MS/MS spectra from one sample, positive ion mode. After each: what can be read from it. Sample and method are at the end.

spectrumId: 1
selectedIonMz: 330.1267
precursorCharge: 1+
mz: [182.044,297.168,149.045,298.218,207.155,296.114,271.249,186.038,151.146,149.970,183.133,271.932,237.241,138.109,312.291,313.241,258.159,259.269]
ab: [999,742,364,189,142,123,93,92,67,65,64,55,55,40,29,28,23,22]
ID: The ion is C17H20N3O2S+. This scan alone may not settle the call. Much of the strong signal is not assigned to this ion. Retention 3.5 min.

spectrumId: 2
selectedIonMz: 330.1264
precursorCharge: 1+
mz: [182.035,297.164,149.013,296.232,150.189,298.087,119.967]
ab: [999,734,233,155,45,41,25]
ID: Ion formula probably C17H20N3O2S+. Retention 3.3 min.

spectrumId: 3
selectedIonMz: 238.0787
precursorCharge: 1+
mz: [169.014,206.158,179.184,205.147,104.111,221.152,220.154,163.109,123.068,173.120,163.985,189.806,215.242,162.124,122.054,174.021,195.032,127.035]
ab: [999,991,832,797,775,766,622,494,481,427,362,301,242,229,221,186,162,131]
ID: The ion is C11H10F2N3O+. This scan alone may not settle the call. Much of the strong signal is not assigned to this ion. Retention 2.8 min.

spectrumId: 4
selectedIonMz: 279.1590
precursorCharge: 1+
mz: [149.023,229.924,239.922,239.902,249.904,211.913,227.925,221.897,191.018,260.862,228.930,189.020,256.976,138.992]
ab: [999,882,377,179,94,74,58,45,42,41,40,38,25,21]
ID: [M+H]+ of C16H22O4; probably Dibutyl phthalate, CCCCOC(=O)c1ccccc1C(=O)OCCCC or a near isomer. Retention 3.6 min.

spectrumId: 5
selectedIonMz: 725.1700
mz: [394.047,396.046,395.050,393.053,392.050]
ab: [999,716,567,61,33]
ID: Candidate ion formulas, none certain: C35H33O17+ (score 0.81, explains 94%). Top candidate: [M+H]+ of C35H32O17. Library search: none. Retention 3.3 min.

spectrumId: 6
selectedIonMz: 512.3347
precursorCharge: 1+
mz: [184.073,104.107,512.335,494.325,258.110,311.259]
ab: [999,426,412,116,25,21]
annotation: ["C5H15NO4P+","C5H14NO+","C24H51NO8P+ (precursor)","C24H49NO7P+",null,null]
ID: Tentatively the lipid LPC 16:0;O (C24H50NO8P, [M+H]+). Retention 3.6 min.

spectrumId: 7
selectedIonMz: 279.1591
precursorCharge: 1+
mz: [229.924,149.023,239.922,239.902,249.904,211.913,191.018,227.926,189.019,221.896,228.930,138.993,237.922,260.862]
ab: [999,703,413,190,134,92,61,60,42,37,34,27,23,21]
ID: Ion formula probably C16H23O4+. Much of the strong signal is not assigned to this ion. Retention 3.1 min.

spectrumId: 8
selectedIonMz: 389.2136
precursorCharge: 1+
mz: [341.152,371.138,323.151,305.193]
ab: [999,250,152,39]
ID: The ion is C23H33O3S+. This scan alone may not settle the call. Much of the strong signal is not assigned to this ion. Retention 3.5 min.

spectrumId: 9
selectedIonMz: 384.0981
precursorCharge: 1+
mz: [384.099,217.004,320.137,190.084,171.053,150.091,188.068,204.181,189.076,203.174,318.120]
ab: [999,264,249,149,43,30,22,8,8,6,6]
annotation: ["C17H19N3NaO4S+ (precursor)","C8H6N2NaO2S+","C17H19N3NaO2+","C9H13NNaO2+","C8H8N2NaO+","C9H12NO+","C9H11NNaO2+",null,null,null,null]
ID: Likely Omeprazole sulfone, COc1ccc2nc(S(=O)(=O)Cc3ncc(C)c(OC)c3C)[nH]c2c1 (C17H19N3O4S, [M+Na]+). Likely class: Benzimidazoles. Retention 2.8 min.
Structure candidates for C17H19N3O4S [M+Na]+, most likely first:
- 0.88 Omeprazole sulfone, COc1ccc2nc(S(=O)(=O)Cc3ncc(C)c(OC)c3C)[nH]c2c1
- 0.05 5-hydroxyomeprazole, COc1ccc2nc([S+]([O-])Cc3ncc(CO)c(OC)c3C)[nH]c2c1
- 0.07 other

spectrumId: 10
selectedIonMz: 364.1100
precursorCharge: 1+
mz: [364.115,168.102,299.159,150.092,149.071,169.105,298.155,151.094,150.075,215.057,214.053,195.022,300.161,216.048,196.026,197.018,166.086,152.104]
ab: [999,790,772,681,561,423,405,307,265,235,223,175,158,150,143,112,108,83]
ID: Small ions: 150.092 C9H12NO+. No formula scored well. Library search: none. Retention 2.9 min.

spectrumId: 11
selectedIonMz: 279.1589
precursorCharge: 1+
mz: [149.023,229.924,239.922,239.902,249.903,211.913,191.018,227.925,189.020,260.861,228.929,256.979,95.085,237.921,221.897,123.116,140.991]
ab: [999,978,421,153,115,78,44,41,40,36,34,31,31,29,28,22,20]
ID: [M+H]+ of C16H22O4; probably Dibutyl phthalate, CCCCOC(=O)c1ccccc1C(=O)OCCCC or a near isomer. Much of the strong signal is not assigned to this ion. Retention 3.8 min.

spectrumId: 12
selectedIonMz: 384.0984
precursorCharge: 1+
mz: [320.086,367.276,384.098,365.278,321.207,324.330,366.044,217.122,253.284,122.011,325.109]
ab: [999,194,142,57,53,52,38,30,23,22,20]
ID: The ion is C17H19N3NaO4S+. This scan alone may not settle the call. Retention 3.0 min.

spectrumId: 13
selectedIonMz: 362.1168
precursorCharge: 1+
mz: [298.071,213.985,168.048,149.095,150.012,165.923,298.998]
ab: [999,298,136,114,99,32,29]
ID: The ion is C17H20N3O4S+. This scan alone may not settle the call. Much of the strong signal is not assigned to this ion. Retention 2.9 min.

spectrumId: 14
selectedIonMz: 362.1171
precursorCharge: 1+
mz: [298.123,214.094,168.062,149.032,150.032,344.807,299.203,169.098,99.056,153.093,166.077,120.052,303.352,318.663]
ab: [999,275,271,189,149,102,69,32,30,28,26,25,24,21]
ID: The ion is C17H20N3O4S+. This scan alone may not settle the call. Retention 3.1 min.

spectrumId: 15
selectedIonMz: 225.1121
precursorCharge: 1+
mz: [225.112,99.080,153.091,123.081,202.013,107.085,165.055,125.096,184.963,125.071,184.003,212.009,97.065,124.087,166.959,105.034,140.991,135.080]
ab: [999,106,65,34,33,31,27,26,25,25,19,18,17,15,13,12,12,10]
annotation: ["C12H17O4+ (precursor)","C6H11O+","C9H13O2+","C8H11O+",null,"C8H11+","C9H9O3+","C8H13O+",null,null,null,null,"C6H9O+",null,null,"C7H5O+",null,"C9H11O+"]
ID: Ion C12H17O4+, likely [M+H]+ of C12H16O4; structure open. This scan alone may not settle the call. Retention 3.7 min.

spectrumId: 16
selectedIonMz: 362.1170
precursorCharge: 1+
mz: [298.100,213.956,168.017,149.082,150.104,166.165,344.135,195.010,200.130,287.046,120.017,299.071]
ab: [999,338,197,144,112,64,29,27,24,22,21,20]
annotation: ["C16H16N3OS+",null,"C6H4N2O4+•",null,"C10H14O+•",null,null,null,null,null,null,null]
ID: Likely Omeprazole sulfone, COc1ccc2nc(S(=O)(=O)Cc3ncc(C)c(OC)c3C)[nH]c2c1 (C17H19N3O4S, [M+H]+). Likely class: Benzimidazoles. This scan alone may not settle the call. Retention 2.8 min.
Structure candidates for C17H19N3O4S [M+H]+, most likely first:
- 0.88 Omeprazole sulfone, COc1ccc2nc(S(=O)(=O)Cc3ncc(C)c(OC)c3C)[nH]c2c1
- 0.12 other

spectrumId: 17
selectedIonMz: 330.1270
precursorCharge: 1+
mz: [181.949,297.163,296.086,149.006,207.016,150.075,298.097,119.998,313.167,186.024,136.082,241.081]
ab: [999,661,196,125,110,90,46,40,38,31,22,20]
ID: The ion is C17H20N3O2S+. This scan alone may not settle the call. Much of the strong signal is not assigned to this ion. Retention 3.1 min.

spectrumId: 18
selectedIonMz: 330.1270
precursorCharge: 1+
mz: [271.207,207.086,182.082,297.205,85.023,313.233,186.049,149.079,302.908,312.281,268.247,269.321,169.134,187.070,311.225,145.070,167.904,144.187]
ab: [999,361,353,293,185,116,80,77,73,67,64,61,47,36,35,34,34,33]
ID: The ion is C17H20N3O2S+. This scan alone may not settle the call. Much of the strong signal is not assigned to this ion. Retention 3.6 min.

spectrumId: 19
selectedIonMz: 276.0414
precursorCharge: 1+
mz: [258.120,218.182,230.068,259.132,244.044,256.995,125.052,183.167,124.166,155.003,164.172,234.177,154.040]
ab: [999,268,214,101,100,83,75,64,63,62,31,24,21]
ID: The ion is C10H11N3NaO3S+. This ion alone may not settle the call. Much of the strong signal is not assigned to this ion. Retention 2.6 min.

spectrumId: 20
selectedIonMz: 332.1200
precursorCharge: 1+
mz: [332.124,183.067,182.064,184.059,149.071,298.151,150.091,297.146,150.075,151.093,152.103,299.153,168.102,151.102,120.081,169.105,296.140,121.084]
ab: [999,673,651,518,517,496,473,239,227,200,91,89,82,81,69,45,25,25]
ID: Small ions: 150.091 C9H12NO+, 120.081 C8H10N+. No formula scored well. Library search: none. Retention 3.3 min.

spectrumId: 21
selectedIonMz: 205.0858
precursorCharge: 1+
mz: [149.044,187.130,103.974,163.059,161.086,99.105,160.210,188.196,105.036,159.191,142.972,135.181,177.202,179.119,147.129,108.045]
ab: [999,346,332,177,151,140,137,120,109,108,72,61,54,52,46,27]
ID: Ion formula probably C12H13O3+. This scan alone may not settle the call. Much of the strong signal is not assigned to this ion. Retention 3.6 min.

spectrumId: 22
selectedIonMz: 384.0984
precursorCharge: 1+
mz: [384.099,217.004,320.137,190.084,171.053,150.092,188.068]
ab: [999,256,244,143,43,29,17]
annotation: ["C17H19N3NaO4S+ (precursor)","C8H6N2NaO2S+","C17H19N3NaO2+","C9H13NNaO2+","C8H8N2NaO+","C9H12NO+","C9H11NNaO2+"]
ID: Likely Omeprazole sulfone, COc1ccc2nc(S(=O)(=O)Cc3ncc(C)c(OC)c3C)[nH]c2c1 (C17H19N3O4S, [M+Na]+). Likely class: Benzimidazoles. Retention 2.9 min.
Structure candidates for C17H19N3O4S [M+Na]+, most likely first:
- 0.88 Omeprazole sulfone, COc1ccc2nc(S(=O)(=O)Cc3ncc(C)c(OC)c3C)[nH]c2c1
- 0.05 5-hydroxyomeprazole, COc1ccc2nc([S+]([O-])Cc3ncc(CO)c(OC)c3C)[nH]c2c1
- 0.07 other

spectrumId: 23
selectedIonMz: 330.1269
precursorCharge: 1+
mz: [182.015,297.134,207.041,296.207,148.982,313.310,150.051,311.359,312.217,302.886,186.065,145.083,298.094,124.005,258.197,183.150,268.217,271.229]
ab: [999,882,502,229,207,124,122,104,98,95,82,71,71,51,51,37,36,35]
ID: The ion is C17H20N3O2S+. This scan alone may not settle the call. Much of the strong signal is not assigned to this ion. Retention 3.0 min.

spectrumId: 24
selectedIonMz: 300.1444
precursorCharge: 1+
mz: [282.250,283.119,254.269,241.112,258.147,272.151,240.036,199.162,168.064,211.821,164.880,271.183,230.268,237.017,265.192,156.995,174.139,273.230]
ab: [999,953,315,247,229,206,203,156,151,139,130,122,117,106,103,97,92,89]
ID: Mass differences fit NH3 to 283.119, CO to 272.151. No formula scored well. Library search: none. Retention 3.5 min.

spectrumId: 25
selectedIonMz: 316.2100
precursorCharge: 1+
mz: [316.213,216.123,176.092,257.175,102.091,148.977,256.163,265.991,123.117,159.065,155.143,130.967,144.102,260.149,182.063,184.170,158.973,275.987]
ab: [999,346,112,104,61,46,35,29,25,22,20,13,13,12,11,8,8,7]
annotation: ["C16H30NO5+ (precursor)","C10H18NO4+","C7H14NO4+","C14H25O4+","C5H12NO+",null,null,null,"C9H15+","C7H11O4+","C10H19O+",null,null,null,null,null,null,null]
ID: Ion C16H30NO5+, likely [M+H]+ of C16H29NO5; structure open. Retention 3.1 min.
Structure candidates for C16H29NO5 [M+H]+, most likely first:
- 0.37 COC(=O)CCC(=O)OCCN1C(C)(C)CC(O)CC1(C)C
- 0.17 C=C(CC(=O)OC)OOCCN1C(C)(C)CC(O)CC1(C)C
- 0.46 other

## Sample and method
Organism or sample type: Homo sapiens
Mass spectrometer: LTQ Velos ETD
Preparation in this study: Plasma extracted with MPLEx (chloroform/methanol 2:1); lipids analysed by UPLC CSH column, ESI positive mode, Velos-ETD Orbitrap with HCD/CID fragmentation.
Study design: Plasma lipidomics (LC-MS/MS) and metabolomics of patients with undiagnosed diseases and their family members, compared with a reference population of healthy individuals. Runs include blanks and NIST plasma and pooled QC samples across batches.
Material: blood plasma
Clinical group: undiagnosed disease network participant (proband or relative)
Method: LC-MS/MS lipidomics, positive mode
Study: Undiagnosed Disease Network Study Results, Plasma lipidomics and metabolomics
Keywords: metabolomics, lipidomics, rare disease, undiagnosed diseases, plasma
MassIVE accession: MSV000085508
